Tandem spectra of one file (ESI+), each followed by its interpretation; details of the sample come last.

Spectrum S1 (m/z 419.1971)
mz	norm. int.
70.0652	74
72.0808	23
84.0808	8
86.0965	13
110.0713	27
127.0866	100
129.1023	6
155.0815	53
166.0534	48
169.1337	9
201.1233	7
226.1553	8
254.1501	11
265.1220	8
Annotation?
By mass alone: 169.1337 C9H17N2O+, 155.0815 C7H11N2O2+, 129.1023 C6H13N2O+, 127.0866 C6H11N2O+, 110.0713 C5H8N3+, 86.0965 C5H12N+, 84.0808 C5H10N+, 72.0808 C4H10N+, 70.0652 C4H8N+. Often a marker: 110.0713 (histidine immonium), 70.0652 (proline immonium); isomers are possible. Candidate ion formulas, none certain: C17H31N4O6S+ (score 0.13, explains 97%). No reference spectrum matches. Retention 1.4 min.

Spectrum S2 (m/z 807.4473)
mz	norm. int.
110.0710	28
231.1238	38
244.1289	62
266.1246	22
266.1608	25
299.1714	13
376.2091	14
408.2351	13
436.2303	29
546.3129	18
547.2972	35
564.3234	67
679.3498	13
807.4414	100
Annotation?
By mass alone: 110.0710 C5H8N3+. Often a marker: 110.0710 (histidine immonium); isomers are possible. No confident formula. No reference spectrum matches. Retention 1.5 min.

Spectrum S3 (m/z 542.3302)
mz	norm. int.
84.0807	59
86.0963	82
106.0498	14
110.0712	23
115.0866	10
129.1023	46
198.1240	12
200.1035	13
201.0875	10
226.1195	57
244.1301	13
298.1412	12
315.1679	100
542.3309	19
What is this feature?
Ion C24H44N7O7+, likely [M+H]+ of C24H43N7O7; structure open. Retention 1.5 min.
Peak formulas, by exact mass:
  84.0807 C5H10N+
  86.0963 C5H12N+
  106.0498 C3H8NO3+
  110.0712 C5H8N3+
  115.0866 C5H11N2O+
  129.1023 C6H13N2O+
  198.1240 C9H16N3O2+
  200.1035 C8H14N3O3+
  226.1195 C10H16N3O3+
  298.1412 C14H16N7O+
  315.1679 C15H25NO6+•
  542.3309 C24H44N7O7+ precursor

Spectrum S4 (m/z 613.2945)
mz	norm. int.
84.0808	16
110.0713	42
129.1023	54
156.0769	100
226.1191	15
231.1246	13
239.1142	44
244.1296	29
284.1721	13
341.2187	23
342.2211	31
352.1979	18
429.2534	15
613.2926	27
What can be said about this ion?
Ion C25H41N8O10+, likely [M+H]+ of C25H40N8O10; structure open. A better scan would help confirm this. Retention 1.5 min.
Peak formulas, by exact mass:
  84.0808 C5H10N+
  110.0713 C5H8N3+
  129.1023 C6H13N2O+
  156.0769 C6H10N3O2+
  226.1191 C10H16N3O3+
  231.1246 C12H15N4O+
  239.1142 C10H15N4O3+
  284.1721 C12H22N5O3+
  613.2926 C25H41N8O10+ precursor

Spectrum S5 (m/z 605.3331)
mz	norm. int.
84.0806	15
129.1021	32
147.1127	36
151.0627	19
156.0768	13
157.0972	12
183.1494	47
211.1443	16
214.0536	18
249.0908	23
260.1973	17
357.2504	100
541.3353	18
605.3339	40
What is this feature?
By mass alone: 157.0972 C7H13N2O2+, 156.0768 C6H10N3O2+, 147.1127 C6H15N2O2+, 129.1021 C6H13N2O+, 84.0806 C5H10N+. No confident formula. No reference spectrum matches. Retention 1.5 min.

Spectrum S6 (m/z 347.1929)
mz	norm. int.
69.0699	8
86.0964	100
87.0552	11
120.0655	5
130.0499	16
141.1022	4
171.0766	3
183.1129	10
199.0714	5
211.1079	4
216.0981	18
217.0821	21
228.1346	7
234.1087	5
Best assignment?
Tentatively Ile-Asn-Thr, CCC(C)C(N)C(=O)NC(CC(N)=O)C(=O)NC(C(=O)O)C(C)O or a related isomer (C14H26N4O6, [M+H]+). Likely class: Polypeptides. Retention 1.5 min.
Peak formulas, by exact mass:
  69.0699 C5H9+
  86.0964 C5H12N+
  87.0552 C3H7N2O+
  120.0655 C4H10NO3+
  130.0499 C5H8NO3+
  183.1129 C9H15N2O2+
  199.0714 C8H11N2O4+
  211.1079 C10H15N2O3+
  216.0981 C8H14N3O4+
  217.0821 C8H13N2O5+
  228.1346 C10H18N3O3+
  234.1087 C8H16N3O5+
Possible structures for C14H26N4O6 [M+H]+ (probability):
  Ile-Asn-Thr, CCC(C)C(N)C(=O)NC(CC(N)=O)C(=O)NC(C(=O)O)C(C)O (42%)
  Leu-Asn-Thr, CC(C)CC(N)C(=O)NC(CC(N)=O)C(=O)NC(C(=O)O)C(C)O (7%)
  none of these (51%)

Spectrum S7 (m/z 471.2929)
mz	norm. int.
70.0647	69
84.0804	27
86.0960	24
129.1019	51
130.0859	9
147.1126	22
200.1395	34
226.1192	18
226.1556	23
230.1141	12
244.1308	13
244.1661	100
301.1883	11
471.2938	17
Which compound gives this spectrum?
By mass alone: 147.1126 C6H15N2O2+, 86.0960 C5H12N+, 84.0804 C5H10N+, 70.0647 C4H8N+. Often a marker: 86.0960 (leucine or isoleucine immonium), 84.0804 (lysine or pipecolate immonium), 70.0647 (proline immonium); isomers are possible. Candidate ion formulas, none certain: C21H39N6O6+ (score 0.12, explains 100%). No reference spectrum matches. Retention 1.5 min.

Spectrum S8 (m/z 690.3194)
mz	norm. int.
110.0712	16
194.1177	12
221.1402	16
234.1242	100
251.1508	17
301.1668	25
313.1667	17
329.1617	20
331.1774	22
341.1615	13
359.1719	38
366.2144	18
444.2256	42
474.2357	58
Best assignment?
Losses from the precursor: C12H20O10 to 366.2144. By mass alone: 110.0712 C5H8N3+. Often a marker: 110.0712 (histidine immonium); isomers are possible. Candidate ion formulas, none certain: C41H44N3O7+ (score 0.10, explains 100%). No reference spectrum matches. Retention 1.6 min.

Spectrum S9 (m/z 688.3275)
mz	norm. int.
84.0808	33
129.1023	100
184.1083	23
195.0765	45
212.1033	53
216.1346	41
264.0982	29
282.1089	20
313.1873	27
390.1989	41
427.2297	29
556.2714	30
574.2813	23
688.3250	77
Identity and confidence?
By mass alone: 129.1023 C6H13N2O+, 84.0808 C5H10N+. Often a marker: 84.0808 (lysine or pipecolate immonium); isomers are possible. No confident formula. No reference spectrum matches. Retention 1.4 min.

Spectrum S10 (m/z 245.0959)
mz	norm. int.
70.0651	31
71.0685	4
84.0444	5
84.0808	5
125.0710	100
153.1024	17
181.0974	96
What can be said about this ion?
Tentatively Cyclo(L-Pro-OMet), C[S+]([O-])CCC1NC(=O)C2CCCN2C1=O or a related isomer (C10H16N2O3S, [M+H]+). Likely class: Carboxylic acids and derivatives. Retention 1.4 min.
Peak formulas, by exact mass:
  70.0651 C4H8N+
  84.0444 C4H6NO+
  84.0808 C5H10N+
  125.0710 C6H9N2O+
  153.1024 C8H13N2O+
  181.0974 C9H13N2O2+
Possible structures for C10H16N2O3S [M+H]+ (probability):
  Cyclo(L-Pro-OMet), C[S+]([O-])CCC1NC(=O)C2CCCN2C1=O (64%)
  none of these (36%)

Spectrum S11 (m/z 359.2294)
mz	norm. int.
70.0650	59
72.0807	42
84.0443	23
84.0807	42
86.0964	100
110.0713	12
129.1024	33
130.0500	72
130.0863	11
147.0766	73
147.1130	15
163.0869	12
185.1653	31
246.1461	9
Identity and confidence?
Tentatively Leu-Val-Gln, CC(C)CC(N)C(=O)NC(C(=O)NC(CCC(N)=O)C(=O)O)C(C)C or a related isomer (C16H30N4O5, [M+H]+). Likely class: Polypeptides. Retention 1.5 min.
Peak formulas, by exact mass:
  70.0650 C4H8N+
  72.0807 C4H10N+
  84.0443 C4H6NO+
  84.0807 C5H10N+
  86.0964 C5H12N+
  110.0713 C5H8N3+
  129.1024 C6H13N2O+
  130.0500 C5H8NO3+
  130.0863 C6H12NO2+
  147.0766 C5H11N2O3+
  147.1130 C6H15N2O2+
  163.0869 C9H11N2O+
  185.1653 C10H21N2O+

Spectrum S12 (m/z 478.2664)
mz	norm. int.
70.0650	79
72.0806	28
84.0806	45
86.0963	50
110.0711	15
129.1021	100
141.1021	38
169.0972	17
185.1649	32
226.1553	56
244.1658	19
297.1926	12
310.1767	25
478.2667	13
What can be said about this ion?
Ion C23H36N5O6+, likely [M+H]+ of C23H35N5O6; structure open. Retention 1.5 min.
Peak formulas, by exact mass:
  70.0650 C4H8N+
  72.0806 C4H10N+
  84.0806 C5H10N+
  86.0963 C5H12N+
  110.0711 C5H8N3+
  129.1021 C6H13N2O+
  141.1021 C7H13N2O+
  169.0972 C8H13N2O2+
  185.1649 C10H21N2O+
  226.1553 C11H20N3O2+
  244.1658 C11H22N3O3+
  297.1926 C14H25N4O3+
  310.1767 C15H24N3O4+
  478.2667 C23H36N5O6+ precursor
Possible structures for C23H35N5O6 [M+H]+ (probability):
  CC(N)C(=O)N1CCCC1C(=O)N1CCCC1C(=O)N1CCCC1C(=O)N1CCCC1C(=O)O (7%)
  CC(N)C(=O)N1CCCC1C(=O)NC(CCCCN)C(=O)NC(Cc1ccc(O)cc1)C(=O)O (in silico) (5%)
  none of these (88%)

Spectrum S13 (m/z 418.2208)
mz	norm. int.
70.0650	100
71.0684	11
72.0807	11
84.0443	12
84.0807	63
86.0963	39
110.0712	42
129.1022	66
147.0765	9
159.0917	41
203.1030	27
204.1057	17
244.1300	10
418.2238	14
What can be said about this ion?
By mass alone: 159.0917 C10H11N2+, 147.0765 C5H11N2O3+, 129.1022 C6H13N2O+, 110.0712 C5H8N3+, 86.0963 C5H12N+, 84.0807 C5H10N+, 84.0443 C4H6NO+, 72.0807 C4H10N+, 70.0650 C4H8N+. Often a marker: 159.0917 (tryptophan immonium), 110.0712 (histidine immonium), 86.0963 (leucine or isoleucine immonium); isomers are possible. No confident formula. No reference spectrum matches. Retention 1.6 min.

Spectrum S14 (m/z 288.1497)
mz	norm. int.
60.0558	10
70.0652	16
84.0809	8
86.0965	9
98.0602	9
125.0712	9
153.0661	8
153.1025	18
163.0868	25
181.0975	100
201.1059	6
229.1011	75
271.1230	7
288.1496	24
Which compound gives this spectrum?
Ion C11H22N5O2S+, likely [M+H]+ of C11H21N5O2S; structure open. Retention 1.5 min.
Peak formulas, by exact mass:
  70.0652 C4H8N+
  84.0809 C5H10N+
  86.0965 C5H12N+
  98.0602 C5H8NO+
  125.0712 C6H9N2O+
  153.0661 C7H9N2O2+
  153.1025 C8H13N2O+
  163.0868 C9H11N2O+
  181.0975 C9H13N2O2+
  201.1059 C9H17N2OS+
  229.1011 C10H17N2O2S+
  271.1230 C11H19N4O2S+
  288.1496 C11H22N5O2S+ precursor
Possible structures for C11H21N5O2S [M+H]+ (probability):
  CSCCC1NC(=O)C(CCCNC(=N)N)NC1=O (in silico) (18%)
  none of these (82%)

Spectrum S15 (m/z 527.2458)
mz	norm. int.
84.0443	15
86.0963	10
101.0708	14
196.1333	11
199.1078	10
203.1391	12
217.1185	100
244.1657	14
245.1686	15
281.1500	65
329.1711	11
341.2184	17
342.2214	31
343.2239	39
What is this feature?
Ion C22H35N6O9+, likely [M+H]+ of C22H34N6O9; structure open. A better scan would help confirm this. Retention 1.5 min.
Peak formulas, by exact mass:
  84.0443 C4H6NO+
  86.0963 C5H12N+
  101.0708 C4H9N2O+
  196.1333 C11H18NO2+
  199.1078 C9H15N2O3+
  203.1391 C9H19N2O3+
  217.1185 C9H17N2O4+
  244.1657 C11H22N3O3+
Possible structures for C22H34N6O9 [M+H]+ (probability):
  CC(NC(=O)C1CCC(=O)N1)C(=O)NC(CCC(N)=O)C(=O)N1CCCC1C(=O)NC(C(=O)O)C(C)O (in silico) (13%)
  none of these (87%)

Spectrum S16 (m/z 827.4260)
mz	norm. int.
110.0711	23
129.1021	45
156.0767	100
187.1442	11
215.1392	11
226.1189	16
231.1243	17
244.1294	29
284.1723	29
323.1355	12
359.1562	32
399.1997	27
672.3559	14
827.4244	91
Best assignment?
By mass alone: 156.0767 C6H10N3O2+, 129.1021 C6H13N2O+, 110.0711 C5H8N3+. Often a marker: 110.0711 (histidine immonium); isomers are possible. No confident formula. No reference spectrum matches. Retention 1.5 min.

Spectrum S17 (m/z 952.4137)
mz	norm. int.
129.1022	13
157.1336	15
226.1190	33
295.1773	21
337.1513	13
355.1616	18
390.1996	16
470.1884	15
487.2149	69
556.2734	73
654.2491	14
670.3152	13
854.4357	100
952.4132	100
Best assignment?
Losses from the precursor: H3PO4 to 854.4357. By mass alone: 157.1336 C8H17N2O+, 129.1022 C6H13N2O+. No confident formula. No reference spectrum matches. Retention 1.5 min.

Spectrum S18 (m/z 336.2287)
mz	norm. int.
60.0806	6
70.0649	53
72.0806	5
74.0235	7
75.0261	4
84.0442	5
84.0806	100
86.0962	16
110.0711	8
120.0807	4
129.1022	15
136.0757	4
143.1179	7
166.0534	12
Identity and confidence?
Candidate ion formulas, none certain: C18H30N3O3+ (score 0.63, explains 88%). The first would be C18H29N3O3 as [M+H]+. Under C18H30N3O3+: main product ions: 143.1179 C7H15N2O+, 136.0757 C8H10NO+, 129.1022 C6H13N2O+, 120.0807 C8H10N+, 110.0711 C5H8N3+, 86.0962 C5H12N+, 84.0806 C5H10N+, 84.0442 C4H6NO+, 74.0235 C2H4NO2+, 72.0806 C4H10N+, 70.0649 C4H8N+, 60.0806 C3H10N+. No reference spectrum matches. Retention 1.5 min.

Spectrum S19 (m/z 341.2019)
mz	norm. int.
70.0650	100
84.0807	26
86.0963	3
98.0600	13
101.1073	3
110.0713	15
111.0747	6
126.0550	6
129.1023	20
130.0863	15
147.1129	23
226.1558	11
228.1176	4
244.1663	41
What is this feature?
Ion C15H26N5O4+, likely [M+H]+ of C15H25N5O4; structure open. Likely class: Polypeptides. The selected precursor is its M+1 isotope peak. Retention 1.5 min.

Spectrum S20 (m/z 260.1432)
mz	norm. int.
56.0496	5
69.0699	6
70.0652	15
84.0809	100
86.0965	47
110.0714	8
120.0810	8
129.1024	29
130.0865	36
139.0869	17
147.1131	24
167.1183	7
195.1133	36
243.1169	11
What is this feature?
Ion C11H22N3O2S+, likely [M+H]+ of C11H21N3O2S; structure open. Retention 1.5 min.
Peak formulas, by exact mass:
  56.0496 C3H6N+
  69.0699 C5H9+
  70.0652 C4H8N+
  84.0809 C5H10N+
  86.0965 C5H12N+
  110.0714 C5H8N3+
  120.0810 C8H10N+
  129.1024 C6H13N2O+
  130.0865 C6H12NO2+
  139.0869 C7H11N2O+
  147.1131 C6H15N2O2+
  167.1183 C9H15N2O+
  195.1133 C10H15N2O2+
  243.1169 C11H19N2O2S+
Possible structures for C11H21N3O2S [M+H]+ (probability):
  CSCCC1NC(=O)C(CCCCN)NC1=O (in silico) (10%)
  none of these (90%)

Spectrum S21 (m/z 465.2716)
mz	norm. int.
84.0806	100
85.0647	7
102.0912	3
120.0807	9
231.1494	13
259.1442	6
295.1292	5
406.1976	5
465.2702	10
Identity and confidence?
By mass alone: 120.0807 C8H10N+, 85.0647 C5H9O+, 84.0806 C5H10N+. Often a marker: 84.0806 (lysine or pipecolate immonium); isomers are possible. Candidate ion formulas, none certain: C23H37N4O6+ (score 0.45, explains 100%). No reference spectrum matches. Retention 1.4 min.

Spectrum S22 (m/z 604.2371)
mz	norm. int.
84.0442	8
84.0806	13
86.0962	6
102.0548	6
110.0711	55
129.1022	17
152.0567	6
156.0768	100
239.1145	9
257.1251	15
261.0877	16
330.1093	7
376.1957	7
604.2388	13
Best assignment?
By mass alone: 156.0768 C6H10N3O2+, 129.1022 C6H13N2O+, 110.0711 C5H8N3+, 102.0548 C4H8NO2+, 86.0962 C5H12N+, 84.0806 C5H10N+, 84.0442 C4H6NO+. Often a marker: 110.0711 (histidine immonium); isomers are possible. No confident formula. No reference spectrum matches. Retention 1.5 min.

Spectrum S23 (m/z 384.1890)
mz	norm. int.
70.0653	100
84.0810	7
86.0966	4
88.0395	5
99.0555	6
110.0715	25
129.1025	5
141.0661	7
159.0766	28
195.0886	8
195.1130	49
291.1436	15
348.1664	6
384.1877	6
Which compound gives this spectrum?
By mass alone: 159.0766 C6H11N2O3+, 141.0661 C6H9N2O2+, 110.0715 C5H8N3+, 99.0555 C4H7N2O+, 84.0810 C5H10N+, 70.0653 C4H8N+. Often a marker: 110.0715 (histidine immonium), 70.0653 (proline immonium); isomers are possible. Candidate ion formulas, none certain: C16H26N5O6+ (score 0.23, explains 100%). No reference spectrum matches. Retention 1.4 min.

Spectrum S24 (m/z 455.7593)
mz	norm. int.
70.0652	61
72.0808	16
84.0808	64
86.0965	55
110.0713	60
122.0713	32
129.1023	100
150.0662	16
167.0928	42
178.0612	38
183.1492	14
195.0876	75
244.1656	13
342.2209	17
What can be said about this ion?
By mass alone: 167.0928 C7H11N4O+, 129.1023 C6H13N2O+, 122.0713 C6H8N3+, 110.0713 C5H8N3+, 86.0965 C5H12N+, 84.0808 C5H10N+, 72.0808 C4H10N+, 70.0652 C4H8N+. Often a marker: 110.0713 (histidine immonium), 86.0965 (leucine or isoleucine immonium), 84.0808 (lysine or pipecolate immonium); isomers are possible. No confident formula. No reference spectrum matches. Retention 1.6 min.

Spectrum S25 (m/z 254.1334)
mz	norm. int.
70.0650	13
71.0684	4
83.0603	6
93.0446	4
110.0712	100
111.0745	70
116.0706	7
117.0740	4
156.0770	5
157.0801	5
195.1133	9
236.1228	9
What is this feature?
By mass alone: 116.0706 C5H10NO2+, 110.0712 C5H8N3+, 83.0603 C4H7N2+, 70.0650 C4H8N+. Often a marker: 110.0712 (histidine immonium); isomers are possible. No confident formula. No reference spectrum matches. Retention 1.4 min.

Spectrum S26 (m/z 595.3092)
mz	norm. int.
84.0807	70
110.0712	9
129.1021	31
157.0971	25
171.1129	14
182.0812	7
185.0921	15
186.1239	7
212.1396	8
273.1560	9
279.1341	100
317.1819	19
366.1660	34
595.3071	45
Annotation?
Ion C27H43N6O9+, likely [M+H]+ of C27H42N6O9; structure open. Retention 1.6 min.
Peak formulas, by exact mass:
  84.0807 C5H10N+
  110.0712 C5H8N3+
  129.1021 C6H13N2O+
  157.0971 C7H13N2O2+
  171.1129 C8H15N2O2+
  182.0812 C9H12NO3+
  185.0921 C8H13N2O3+
  186.1239 C8H16N3O2+
  212.1396 C10H18N3O2+
  273.1560 C11H21N4O4+
  317.1819 C13H25N4O5+
  366.1660 C17H24N3O6+
  595.3071 C27H43N6O9+ precursor
Possible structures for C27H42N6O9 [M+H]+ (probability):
  CC(O)C(NC(=O)C(N)Cc1ccc(O)cc1)C(=O)N1CCCC1C(=O)NC(CCCCN)C(=O)NC(CO)C(=O)O (10%)
  CC(O)C(N)C(=O)NC(CO)C(=O)NC(CCCCN)C(=O)N1CCCC1C(=O)NC(Cc1ccc(O)cc1)C(=O)O (in silico) (8%)
  none of these (82%)

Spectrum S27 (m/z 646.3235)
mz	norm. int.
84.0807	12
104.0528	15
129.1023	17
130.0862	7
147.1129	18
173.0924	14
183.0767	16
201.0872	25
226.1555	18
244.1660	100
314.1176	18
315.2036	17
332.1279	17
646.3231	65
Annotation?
[M+H]+ of C27H47N7O9S; probably CSCCC(NC(=O)C(C)NC(=O)C(N)CCC(=O)O)C(=O)NC(C)C(=O)N1CCCC1C(=O)NC(CCCCN)C(=O)O or a near isomer. Likely class: Polypeptides. Retention 1.4 min.
Peak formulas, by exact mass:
  84.0807 C5H10N+
  104.0528 C4H10NS+
  129.1023 C6H13N2O+
  130.0862 C6H12NO2+
  147.1129 C6H15N2O2+
  173.0924 C7H13N2O3+
  183.0767 C8H11N2O3+
  201.0872 C8H13N2O4+
  226.1555 C11H20N3O2+
  244.1660 C11H22N3O3+
  315.2036 C14H27N4O4+
  646.3231 C27H48N7O9S+ precursor
Possible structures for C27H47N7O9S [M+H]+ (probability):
  CSCCC(NC(=O)C(C)NC(=O)C(N)CCC(=O)O)C(=O)NC(C)C(=O)N1CCCC1C(=O)NC(CCCCN)C(=O)O (74%)
  none of these (26%)

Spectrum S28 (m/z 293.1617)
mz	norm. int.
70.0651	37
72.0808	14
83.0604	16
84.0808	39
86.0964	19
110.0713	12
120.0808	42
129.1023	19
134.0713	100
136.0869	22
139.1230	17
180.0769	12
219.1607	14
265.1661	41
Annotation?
Losses from the precursor: CO to 265.1661, C2H2O3 to 219.1607. Candidate ion formulas, none certain: C14H21N4O3+ (score 0.71, explains 100%). The first would be C14H20N4O3 as [M+H]+. Under C14H21N4O3+: fragments: 265.1661 C13H21N4O2+, 219.1607 C12H19N4+, 180.0769 C8H10N3O2+, 139.1230 C8H15N2+, 136.0869 C7H10N3+, 134.0713 C7H8N3+, 129.1023 C6H13N2O+, 120.0808 C8H10N+, 110.0713 C5H8N3+, 86.0964 C5H12N+, 84.0808 C5H10N+, 83.0604 C4H7N2+, 72.0808 C4H10N+, 70.0651 C4H8N+. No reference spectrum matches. Retention 1.4 min.

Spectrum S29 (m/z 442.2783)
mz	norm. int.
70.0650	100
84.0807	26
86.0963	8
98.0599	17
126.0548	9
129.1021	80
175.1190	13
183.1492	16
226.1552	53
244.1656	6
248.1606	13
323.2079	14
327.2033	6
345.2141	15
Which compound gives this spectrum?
Best ion formula, uncertain: C19H36N7O5+. Retention 1.5 min.
Peak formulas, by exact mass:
  70.0650 C4H8N+
  84.0807 C5H10N+
  86.0963 C5H12N+
  98.0599 C5H8NO+
  126.0548 C6H8NO2+
  129.1021 C6H13N2O+
  175.1190 C6H15N4O2+
  183.1492 C10H19N2O+
  226.1552 C11H20N3O2+
  244.1656 C11H22N3O3+
  248.1606 C10H22N3O4+
  323.2079 C16H27N4O3+
  327.2033 C15H27N4O4+
  345.2141 C15H29N4O5+

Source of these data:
Source: Escherichia coli
Mass spectrometer: Orbitrap ID-X
Sample: extract: XAD resin; method: Orbitrap ID-X LC-MS/MS; medium: LB
Data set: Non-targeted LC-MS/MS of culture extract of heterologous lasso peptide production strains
